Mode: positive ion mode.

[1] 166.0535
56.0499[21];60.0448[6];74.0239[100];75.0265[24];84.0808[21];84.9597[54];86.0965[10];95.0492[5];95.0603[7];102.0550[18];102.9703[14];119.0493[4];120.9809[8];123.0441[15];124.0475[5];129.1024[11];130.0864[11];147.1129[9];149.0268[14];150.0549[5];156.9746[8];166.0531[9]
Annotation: [M+H]+ of C5H11NO3S, probably Methionine sulfoxide, C[S+]([O-])CCC(N)C(=O)O. (p = 0.81). Retention 0.3 min.
Structure candidates for C5H11NO3S [M+H]+, most likely first: Methionine sulfoxide, C[S+]([O-])CCC(N)C(=O)O: 81%; something else: 19%
Peak formulas, by exact mass: 56.0499 C3H6N+; 60.0448 C2H6NO+; 74.0239 C2H4NO2+ (C3H8OS lost); 84.0808 C5H10N+ (H2O3S lost); 86.0965 C5H12N+ (SO3 lost); 102.0550 C4H8NO2+ (*CCC(N)C(=O)O); 149.0268 C5H9O3S+ (NH3 lost); 166.0531 C5H12NO3S+ precursor

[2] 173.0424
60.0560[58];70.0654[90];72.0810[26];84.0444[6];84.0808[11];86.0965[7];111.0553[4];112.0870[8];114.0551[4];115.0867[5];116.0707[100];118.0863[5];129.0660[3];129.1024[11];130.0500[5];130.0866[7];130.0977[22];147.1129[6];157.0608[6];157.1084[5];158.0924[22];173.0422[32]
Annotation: Unassigned. Retention 0.4 min.

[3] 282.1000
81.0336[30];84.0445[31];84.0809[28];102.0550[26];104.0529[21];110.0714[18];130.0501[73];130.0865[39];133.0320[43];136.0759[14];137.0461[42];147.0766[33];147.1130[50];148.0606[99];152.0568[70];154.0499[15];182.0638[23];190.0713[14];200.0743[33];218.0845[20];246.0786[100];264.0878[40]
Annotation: C10H20NO6S+; most likely C10H19NO6S as [M+H]+. No structure assigned. (p = 0.89). Retention 0.4 min.
Structure candidates for C10H19NO6S [M+H]+, most likely first: CSCCC(NC(=O)C(O)CC(O)CO)C(=O)O (in silico): 8%; CSCCC(NCC(=O)C(O)C(O)CO)C(=O)O: 5%; something else: 87%
Peak formulas, by exact mass: 81.0336 C5H5O+; 84.0445 C4H6NO+; 84.0809 C5H10N+; 102.0550 C4H8NO2+; 104.0529 C4H10NS+; 130.0501 C5H8NO3+; 130.0865 C6H12NO2+; 133.0320 C5H9O2S+; 136.0759 C8H10NO+; 148.0606 C5H10NO4+; 154.0499 C7H8NO3+; 182.0638 C9H12NOS+; 190.0713 C7H12NO5+ (C3H8OS lost); 200.0743 C9H14NO2S+ (CH6O4 lost); 218.0845 C9H16NO3S+ (CH2O2 + H2O lost); 246.0786 C10H16NO4S+ (2 H2O lost)

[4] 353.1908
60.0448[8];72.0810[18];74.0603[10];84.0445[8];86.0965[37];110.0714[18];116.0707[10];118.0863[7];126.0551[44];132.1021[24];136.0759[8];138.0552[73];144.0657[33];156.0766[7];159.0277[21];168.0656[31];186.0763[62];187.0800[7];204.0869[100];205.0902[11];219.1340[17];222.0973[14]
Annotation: Low-mass fragments fit 144.0657 C6H10NO3+, 118.0863 C5H12NO2+, 116.0707 C5H10NO2+, 86.0965 C5H12N+, 84.0445 C4H6NO+, 74.0603 C3H8NO+, 72.0810 C4H10N+, 60.0448 C2H6NO+. Often a marker: 86.0965 (leucine or isoleucine immonium); isomers are possible. Retention 0.4 min.

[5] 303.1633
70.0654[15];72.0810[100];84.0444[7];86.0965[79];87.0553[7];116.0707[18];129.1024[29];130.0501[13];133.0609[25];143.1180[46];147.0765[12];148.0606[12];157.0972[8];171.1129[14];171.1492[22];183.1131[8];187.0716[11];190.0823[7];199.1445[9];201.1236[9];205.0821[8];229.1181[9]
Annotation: Low-mass fragments fit 147.0765 C5H11N2O3+, 116.0707 C5H10NO2+, 87.0553 C3H7N2O+, 86.0965 C5H12N+, 84.0444 C4H6NO+, 72.0810 C4H10N+, 70.0654 C4H8N+. Often a marker: 86.0965 (leucine or isoleucine immonium); isomers are possible. Retention 0.4 min.

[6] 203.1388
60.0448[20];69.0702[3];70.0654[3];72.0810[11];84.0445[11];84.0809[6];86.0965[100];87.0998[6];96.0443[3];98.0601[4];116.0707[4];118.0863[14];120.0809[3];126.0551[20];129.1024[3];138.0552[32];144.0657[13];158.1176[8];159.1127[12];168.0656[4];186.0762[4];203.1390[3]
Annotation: C9H19N2O3+; most likely C9H18N2O3 as [M+H]+. No structure assigned. (p = 0.89). Retention 0.5 min.
Peak formulas, by exact mass: 60.0448 C2H6NO+; 72.0810 C4H10N+; 84.0445 C4H6NO+; 84.0809 C5H10N+; 86.0965 C5H12N+; 98.0601 C5H8NO+; 116.0707 C5H10NO2+ (C4H9NO lost); 118.0863 C5H12NO2+ (C4H7NO lost); 126.0551 C6H8NO2+ (C3H11NO lost); 144.0657 C6H10NO3+ (C3H9N lost); 158.1176 C8H16NO2+ (CH3NO lost); 159.1127 C7H15N2O2+ (C2H4O lost); 203.1390 C9H19N2O3+ precursor

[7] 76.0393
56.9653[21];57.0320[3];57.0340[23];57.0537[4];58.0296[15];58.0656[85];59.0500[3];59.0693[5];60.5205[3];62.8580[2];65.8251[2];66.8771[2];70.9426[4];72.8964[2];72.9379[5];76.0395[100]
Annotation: The ion is C2H6NO2+. Possibly formed in the source. Some main peaks are unassigned, so the spectrum may be mixed. Retention 0.8 min.

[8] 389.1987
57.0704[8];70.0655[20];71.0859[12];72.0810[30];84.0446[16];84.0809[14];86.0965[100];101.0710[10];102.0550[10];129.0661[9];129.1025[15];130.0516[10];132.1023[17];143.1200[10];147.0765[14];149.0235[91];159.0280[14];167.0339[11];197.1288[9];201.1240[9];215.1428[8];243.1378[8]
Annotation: Low-mass fragments fit 147.0765 C5H11N2O3+, 102.0550 C4H8NO2+, 101.0710 C4H9N2O+, 86.0965 C5H12N+, 84.0809 C5H10N+, 84.0446 C4H6NO+, 72.0810 C4H10N+, 71.0859 C5H11+, 70.0655 C4H8N+, 57.0704 C4H9+. Often a marker: 86.0965 (leucine or isoleucine immonium), 84.0446 (glutamate or glutamine fragment), 70.0655 (proline immonium); isomers are possible. Retention 0.8 min.

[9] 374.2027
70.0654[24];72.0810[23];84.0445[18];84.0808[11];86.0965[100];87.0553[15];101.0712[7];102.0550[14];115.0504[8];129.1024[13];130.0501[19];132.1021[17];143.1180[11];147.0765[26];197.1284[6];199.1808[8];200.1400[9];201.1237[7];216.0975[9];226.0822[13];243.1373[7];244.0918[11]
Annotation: C15H28N5O6+; most likely C15H27N5O6 as [M+H]+. No structure assigned. This scan alone may not settle the call. (p = 0.90). Retention 0.8 min.
Peak formulas, by exact mass: 70.0654 C4H8N+; 72.0810 C4H10N+; 84.0445 C4H6NO+; 84.0808 C5H10N+; 86.0965 C5H12N+; 87.0553 C3H7N2O+; 101.0712 C4H9N2O+; 102.0550 C4H8NO2+; 115.0504 C4H7N2O2+; 129.1024 C6H13N2O+; 130.0501 C5H8NO3+; 132.1021 C6H14NO2+; 143.1180 C7H15N2O+; 147.0765 C5H11N2O3+; 197.1284 C10H17N2O2+; 199.1808 C11H23N2O+; 200.1400 C9H18N3O2+; 201.1237 C9H17N2O3+; 216.0975 C8H14N3O4+; 226.0822 C9H12N3O4+; 244.0918 C9H14N3O5+

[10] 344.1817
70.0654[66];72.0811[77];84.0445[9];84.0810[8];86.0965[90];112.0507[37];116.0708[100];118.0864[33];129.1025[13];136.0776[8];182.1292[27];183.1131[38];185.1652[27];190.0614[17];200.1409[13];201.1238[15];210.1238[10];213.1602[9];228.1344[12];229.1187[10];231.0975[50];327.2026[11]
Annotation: Tentatively Leu-Asp-Pro, CC(C)CC(N)C(=O)NC(CC(=O)O)C(=O)N1CCCC1C(=O)O or a related isomer (C15H25N3O6, [M+H]+). (p = 0.52). Retention 0.9 min.
Structure candidates for C15H25N3O6 [M+H]+, most likely first: Leu-Asp-Pro, CC(C)CC(N)C(=O)NC(CC(=O)O)C(=O)N1CCCC1C(=O)O: 18%; Ile-Asp-Pro, CCC(C)C(N)C(=O)NC(CC(=O)O)C(=O)N1CCCC1C(=O)O: 8%; something else: 74%
Peak formulas, by exact mass: 70.0654 C4H8N+; 72.0811 C4H10N+; 84.0445 C4H6NO+; 84.0810 C5H10N+; 86.0965 C5H12N+; 112.0507 C4H6N3O+; 116.0708 C5H10NO2+; 118.0864 C5H12NO2+; 129.1025 C6H13N2O+; 182.1292 C9H16N3O+; 183.1131 C9H15N2O2+; 185.1652 C10H21N2O+; 201.1238 C9H17N2O3+; 210.1238 C10H16N3O2+; 213.1602 C11H21N2O2+; 228.1344 C10H18N3O3+; 229.1187 C10H17N2O4+; 231.0975 C9H15N2O5+

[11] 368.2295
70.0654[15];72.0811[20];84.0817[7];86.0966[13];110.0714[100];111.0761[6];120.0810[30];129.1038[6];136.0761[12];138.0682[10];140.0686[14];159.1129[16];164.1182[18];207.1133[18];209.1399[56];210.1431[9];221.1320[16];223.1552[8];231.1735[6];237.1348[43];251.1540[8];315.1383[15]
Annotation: C17H30N5O4+; most likely C17H29N5O4 as [M+H]+. No structure assigned. (p = 0.96). Retention 0.9 min.
Structure candidates for C17H29N5O4 [M+H]+, most likely first: CCC(C)C(NC(=O)C(NC(=O)C(N)Cc1cnc[nH]1)C(C)C)C(=O)O: 17%; CC(C)CC(NC(=O)C(NC(=O)C(N)Cc1cnc[nH]1)C(C)C)C(=O)O: 6%; something else: 77%
Peak formulas, by exact mass: 70.0654 C4H8N+; 72.0811 C4H10N+; 84.0817 C5H10N+; 86.0966 C5H12N+; 110.0714 C5H8N3+; 120.0810 C8H10N+; 136.0761 C8H10NO+; 138.0682 C8H10O2+•; 140.0686 C5H8N4O+•; 159.1129 C7H15N2O2+; 164.1182 C9H14N3+; 207.1133 C11H15N2O2+; 209.1399 C10H17N4O+; 223.1552 C11H19N4O+; 237.1348 C11H17N4O2+

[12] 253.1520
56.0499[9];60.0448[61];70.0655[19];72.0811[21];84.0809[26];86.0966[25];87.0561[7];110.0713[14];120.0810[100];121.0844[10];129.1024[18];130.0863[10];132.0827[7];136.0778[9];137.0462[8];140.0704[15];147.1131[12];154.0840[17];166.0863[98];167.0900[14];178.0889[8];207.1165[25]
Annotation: Low-mass fragments fit 87.0561 C3H7N2O+, 86.0966 C5H12N+, 84.0809 C5H10N+, 72.0811 C4H10N+, 70.0655 C4H8N+, 60.0448 C2H6NO+, 56.0499 C3H6N+. Often a marker: 86.0966 (leucine or isoleucine immonium), 84.0809 (lysine or pipecolate immonium), 70.0655 (proline immonium); isomers are possible. Retention 1.0 min.

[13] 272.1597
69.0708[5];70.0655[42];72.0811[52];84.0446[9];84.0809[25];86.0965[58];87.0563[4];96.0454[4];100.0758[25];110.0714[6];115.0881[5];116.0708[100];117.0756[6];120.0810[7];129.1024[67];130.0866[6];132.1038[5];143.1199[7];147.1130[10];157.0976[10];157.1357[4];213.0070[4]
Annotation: C12H22N3O4+; most likely C12H21N3O4 as [M+H]+. No structure assigned. (p = 0.76). Retention 1.2 min.
Structure candidates for C12H21N3O4 [M+H]+, most likely first: Gly-Val-Pro, CC(C)C(NC(=O)CN)C(=O)N1CCCC1C(=O)O: 8%; CCC(C)C(NC(N)=O)C(=O)N1CCCC1C(=O)O (in silico): 3%; something else: 89%
Peak formulas, by exact mass: 69.0708 C5H9+; 70.0655 C4H8N+; 72.0811 C4H10N+; 84.0446 C4H6NO+; 84.0809 C5H10N+; 86.0965 C5H12N+; 100.0758 C5H10NO+; 110.0714 C5H8N3+; 116.0708 C5H10NO2+; 120.0810 C8H10N+; 129.1024 C6H13N2O+; 130.0866 C6H12NO2+; 147.1130 C6H15N2O2+; 157.0976 C7H13N2O2+

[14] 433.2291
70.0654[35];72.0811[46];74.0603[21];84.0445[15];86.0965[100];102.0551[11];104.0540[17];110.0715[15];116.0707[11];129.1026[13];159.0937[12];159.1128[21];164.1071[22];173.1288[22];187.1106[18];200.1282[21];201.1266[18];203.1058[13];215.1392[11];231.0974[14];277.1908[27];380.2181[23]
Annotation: C18H33N4O8+; most likely C18H32N4O8 as [M+H]+. No structure assigned. This scan alone may not settle the call. (p = 0.82). Retention 1.5 min.
Peak formulas, by exact mass: 70.0654 C4H8N+; 72.0811 C4H10N+; 74.0603 C3H8NO+; 84.0445 C4H6NO+; 86.0965 C5H12N+; 102.0551 C4H8NO2+; 110.0715 C5H8N3+; 116.0707 C5H10NO2+; 129.1026 C6H13N2O+; 159.1128 C7H15N2O2+; 164.1071 C10H14NO+; 173.1288 C8H17N2O2+; 187.1106 C11H13N3+•; 200.1282 C10H18NO3+; 201.1266 C14H17O+; 215.1392 C10H19N2O3+; 231.0974 C9H15N2O5+; 277.1908 C16H25N2O2+

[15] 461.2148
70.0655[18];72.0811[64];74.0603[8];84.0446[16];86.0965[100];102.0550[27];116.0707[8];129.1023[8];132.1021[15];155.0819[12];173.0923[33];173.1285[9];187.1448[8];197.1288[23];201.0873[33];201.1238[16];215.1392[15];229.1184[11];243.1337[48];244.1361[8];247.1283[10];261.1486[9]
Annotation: Low-mass fragments fit 116.0707 C5H10NO2+, 102.0550 C4H8NO2+, 86.0965 C5H12N+, 84.0446 C4H6NO+, 74.0603 C3H8NO+, 72.0811 C4H10N+, 70.0655 C4H8N+. Often a marker: 86.0965 (leucine or isoleucine immonium), 84.0446 (glutamate or glutamine fragment), 70.0655 (proline immonium); isomers are possible. Retention 1.5 min.

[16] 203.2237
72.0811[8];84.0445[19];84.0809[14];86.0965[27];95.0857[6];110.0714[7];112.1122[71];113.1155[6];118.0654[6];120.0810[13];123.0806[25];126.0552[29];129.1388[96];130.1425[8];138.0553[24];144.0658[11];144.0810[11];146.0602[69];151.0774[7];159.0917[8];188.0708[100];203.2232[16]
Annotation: The ion is C10H27N4+. Some main peaks are unassigned, so the spectrum may be mixed. Retention 1.6 min.

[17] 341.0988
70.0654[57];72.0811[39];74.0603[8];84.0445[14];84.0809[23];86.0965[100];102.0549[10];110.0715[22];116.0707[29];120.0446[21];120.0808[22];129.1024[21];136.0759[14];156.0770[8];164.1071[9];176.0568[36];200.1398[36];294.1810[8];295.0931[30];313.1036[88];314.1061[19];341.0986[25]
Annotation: C15H13N6O4+; most likely C15H12N6O4 as [M+H]+. No structure assigned. Retention 1.8 min.

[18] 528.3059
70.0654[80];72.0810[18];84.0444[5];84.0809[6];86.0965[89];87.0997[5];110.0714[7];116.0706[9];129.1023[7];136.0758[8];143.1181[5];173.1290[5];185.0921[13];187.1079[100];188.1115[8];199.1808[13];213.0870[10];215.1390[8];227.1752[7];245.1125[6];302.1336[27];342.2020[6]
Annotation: Best ion formula, uncertain: C24H42N5O8+. (p = 0.57). Retention 2.0 min.
Peak formulas, by exact mass: 70.0654 C4H8N+; 72.0810 C4H10N+; 84.0444 C4H6NO+; 84.0809 C5H10N+; 86.0965 C5H12N+; 110.0714 C5H8N3+; 116.0706 C5H10NO2+; 129.1023 C6H13N2O+; 136.0758 C8H10NO+; 143.1181 C7H15N2O+; 173.1290 C8H17N2O2+; 185.0921 C8H13N2O3+; 187.1079 C8H15N2O3+; 199.1808 C11H23N2O+; 213.0870 C9H13N2O4+; 215.1390 C10H19N2O3+; 227.1752 C12H23N2O2+; 245.1125 C10H17N2O5+; 302.1336 C12H20N3O6+; 342.2020 C16H28N3O5+

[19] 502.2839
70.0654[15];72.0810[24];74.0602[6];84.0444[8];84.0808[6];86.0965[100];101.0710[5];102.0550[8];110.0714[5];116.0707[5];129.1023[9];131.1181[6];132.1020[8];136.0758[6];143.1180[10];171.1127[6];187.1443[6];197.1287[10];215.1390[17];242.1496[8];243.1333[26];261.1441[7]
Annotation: Best ion formula, uncertain: C22H40N5O8+. (p = 0.68). Retention 2.1 min.
Peak formulas, by exact mass: 70.0654 C4H8N+; 72.0810 C4H10N+; 74.0602 C3H8NO+; 84.0444 C4H6NO+; 84.0808 C5H10N+; 86.0965 C5H12N+; 101.0710 C4H9N2O+; 102.0550 C4H8NO2+; 110.0714 C5H8N3+; 116.0707 C5H10NO2+; 129.1023 C6H13N2O+; 131.1181 C6H15N2O+; 132.1020 C6H14NO2+; 136.0758 C8H10NO+; 143.1180 C7H15N2O+; 171.1127 C8H15N2O2+; 187.1443 C9H19N2O2+; 197.1287 C10H17N2O2+; 215.1390 C10H19N2O3+; 242.1496 C11H20N3O3+; 243.1333 C11H19N2O4+; 261.1441 C11H21N2O5+

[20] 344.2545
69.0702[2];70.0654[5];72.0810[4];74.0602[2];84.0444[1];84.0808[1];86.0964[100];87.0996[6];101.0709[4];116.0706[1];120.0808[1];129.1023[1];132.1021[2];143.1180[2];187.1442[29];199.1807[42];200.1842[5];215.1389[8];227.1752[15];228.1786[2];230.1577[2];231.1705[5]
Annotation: Tentatively Leu-Ile-Val, CCC(C)C(NC(=O)C(N)CC(C)C)C(=O)NC(C(=O)O)C(C)C or a related isomer (C17H33N3O4, [M+H]+). (p = 0.52). Retention 2.2 min.
Structure candidates for C17H33N3O4 [M+H]+, most likely first: Leu-Leu-Val, CC(C)CC(N)C(=O)NC(CC(C)C)C(=O)NC(C(=O)O)C(C)C: 5%; Ile-Leu-Val, CCC(C)C(N)C(=O)NC(CC(C)C)C(=O)NC(C(=O)O)C(C)C: 3%; Leu-Ile-Val, CCC(C)C(NC(=O)C(N)CC(C)C)C(=O)NC(C(=O)O)C(C)C: 3%; something else: 89%
Peak formulas, by exact mass: 70.0654 C4H8N+; 86.0964 C5H12N+; 101.0709 C4H9N2O+; 187.1442 C9H19N2O2+; 199.1807 C11H23N2O+; 215.1389 C10H19N2O3+; 227.1752 C12H23N2O2+; 231.1705 C11H23N2O3+

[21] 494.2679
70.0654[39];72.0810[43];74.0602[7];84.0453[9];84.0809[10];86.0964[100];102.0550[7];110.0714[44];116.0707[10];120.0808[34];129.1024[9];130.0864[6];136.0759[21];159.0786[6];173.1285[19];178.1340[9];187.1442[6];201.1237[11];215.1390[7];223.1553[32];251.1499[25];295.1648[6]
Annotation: Low-mass fragments fit 120.0808 C8H10N+, 116.0707 C5H10NO2+, 102.0550 C4H8NO2+, 86.0964 C5H12N+, 84.0809 C5H10N+, 84.0453 C4H6NO+, 74.0602 C3H8NO+, 72.0810 C4H10N+, 70.0654 C4H8N+. Often a marker: 120.0808 (phenylalanine immonium), 86.0964 (leucine or isoleucine immonium), 70.0654 (proline immonium); isomers are possible. Retention 2.5 min.

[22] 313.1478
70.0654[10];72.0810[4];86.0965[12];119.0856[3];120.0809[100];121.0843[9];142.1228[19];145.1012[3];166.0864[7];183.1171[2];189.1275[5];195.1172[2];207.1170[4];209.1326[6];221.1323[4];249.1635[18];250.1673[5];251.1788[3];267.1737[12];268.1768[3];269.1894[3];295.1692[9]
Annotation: Low-mass fragments fit 120.0809 C8H10N+, 86.0965 C5H12N+, 70.0654 C4H8N+. Often a marker: 120.0809 (phenylalanine immonium); isomers are possible. Retention 2.5 min.

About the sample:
Species: Mus musculus
MS platform: Q-Exactive
Study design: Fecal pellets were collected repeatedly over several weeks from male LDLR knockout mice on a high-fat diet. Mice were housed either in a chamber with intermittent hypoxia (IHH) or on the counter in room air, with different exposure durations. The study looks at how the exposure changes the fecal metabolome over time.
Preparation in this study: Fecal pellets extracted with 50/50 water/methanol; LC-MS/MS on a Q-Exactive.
Extract: 50/50 water/methanol
Genotype: LDLR knockout
Cage: 2
Dose: 8 weeks
Setting: In chamber
Latitude and longitude as deposited: 32.84 N, 117.26 W
Time: collection 2
Medium: high-fat diet
Material: feces
Treatment: intermittent hypoxia (IHH)
Project: Mouse Fecal Metabolites
